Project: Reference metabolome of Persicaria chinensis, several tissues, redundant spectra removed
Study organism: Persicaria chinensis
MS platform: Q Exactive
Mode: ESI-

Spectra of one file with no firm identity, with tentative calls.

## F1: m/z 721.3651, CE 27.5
689.3394(1.00) C33H53O15- (CH4O lost)
209.1185(0.54) C12H17O3-
225.1136(0.47) C12H17O4-
207.1027(0.28) C12H15O3-
243.1235(0.26) C12H19O5-
125.0246(0.25) C6H5O3-
690.3425(0.22)
169.0145(0.19) C7H5O5-
99.0090(0.17) C4H3O3-
163.1126(0.15) C11H15O-
181.1235(0.15) C11H17O2-
171.1026(0.14) C9H15O3-
61.9883(0.13)
300.9987(0.11)
Result: Best ion formula, uncertain: C34H57O16-.

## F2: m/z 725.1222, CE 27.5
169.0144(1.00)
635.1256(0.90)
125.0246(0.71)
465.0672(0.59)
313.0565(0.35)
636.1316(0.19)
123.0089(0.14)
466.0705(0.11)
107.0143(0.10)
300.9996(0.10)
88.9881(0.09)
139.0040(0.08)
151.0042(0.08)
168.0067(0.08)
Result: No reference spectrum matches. Formula: undetermined. By mass alone: 125.0246 C6H5O3-.

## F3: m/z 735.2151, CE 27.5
175.0401(1.00) C10H7O3-
160.0167(0.78)
132.0219(0.23)
134.0375(0.16) C8H6O2-•
193.0508(0.15) C10H9O4-
312.1244(0.08)
735.2147(0.07) C34H39O18- (precursor)
675.1936(0.07) C32H35O16- (C2H4O2 lost)
176.0437(0.06)
313.1274(0.06)
161.0225(0.05)
559.1675(0.05) C24H31O15-
499.1469(0.04) C22H27O13-
693.2032(0.04) C32H37O17- (C2H2O lost)
Result: [M-H]- of C34H40O18; a weak lead is COc1cc(C=CC(=O)OCC2OC(OC3(CO)OC(CO)C(OC(C)=O)C3OC(=O)C=Cc3ccc(O)c(OC)c3)C(O)C(O)C2O)ccc1O or something close to it. Likely class: Cinnamic acids and derivatives.

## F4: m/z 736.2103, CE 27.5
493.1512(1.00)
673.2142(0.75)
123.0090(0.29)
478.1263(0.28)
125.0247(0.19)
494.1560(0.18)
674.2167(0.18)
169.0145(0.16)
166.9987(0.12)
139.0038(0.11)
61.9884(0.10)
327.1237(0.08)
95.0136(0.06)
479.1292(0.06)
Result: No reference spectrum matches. Formula: undetermined. By mass alone: 125.0247 C6H5O3-, 95.0136 C5H3O2-.

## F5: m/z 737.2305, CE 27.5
203.1290(1.00) C10H19O4-
447.0936(0.81) C21H19O11-
245.1396(0.55) C12H21O5-
300.0278(0.52) C15H8O7-•
301.0350(0.41) C15H9O7-
59.0138(0.27) C2H3O2-
271.0251(0.26)
157.1237(0.15) C9H17O2-
255.0301(0.14)
185.1184(0.13) C10H17O3-
448.0969(0.11)
151.0041(0.09)
204.1324(0.05)
246.1437(0.05)
Result: C34H41O18-; most likely C34H42O18 as [M-H]-. No structure assigned.

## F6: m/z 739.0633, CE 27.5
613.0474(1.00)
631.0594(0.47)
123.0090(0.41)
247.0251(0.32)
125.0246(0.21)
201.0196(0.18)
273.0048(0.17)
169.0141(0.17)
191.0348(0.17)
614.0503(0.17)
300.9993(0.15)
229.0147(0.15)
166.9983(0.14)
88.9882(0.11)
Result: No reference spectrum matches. Candidate ion formulas, none certain: C29H23O23- 0.85. If right, neutral C29H24O23, [M-H]-. If C29H23O23-: main product ions: 631.0594 C27H19O18-, 613.0474 C27H17O17-, 247.0251 C12H7O6-, 191.0348 C10H7O4-, 169.0141 C7H5O5-, 125.0246 C6H5O3-, 88.9882 C2HO4-.

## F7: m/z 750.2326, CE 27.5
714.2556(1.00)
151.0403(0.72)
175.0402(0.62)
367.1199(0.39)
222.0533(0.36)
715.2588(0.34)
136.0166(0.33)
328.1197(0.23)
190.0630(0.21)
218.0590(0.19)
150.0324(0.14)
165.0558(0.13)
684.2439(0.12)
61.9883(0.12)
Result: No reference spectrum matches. Formula: undetermined. Precursor loses HCl to 714.2556.

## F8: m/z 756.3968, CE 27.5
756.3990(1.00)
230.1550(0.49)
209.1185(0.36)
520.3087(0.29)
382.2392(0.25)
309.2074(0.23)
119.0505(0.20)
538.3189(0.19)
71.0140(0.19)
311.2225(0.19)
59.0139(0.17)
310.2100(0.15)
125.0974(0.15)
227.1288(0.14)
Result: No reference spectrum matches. Formula: undetermined. By mass alone: 125.0974 C8H13O-, 71.0140 C3H3O2-, 59.0139 C2H3O2-.
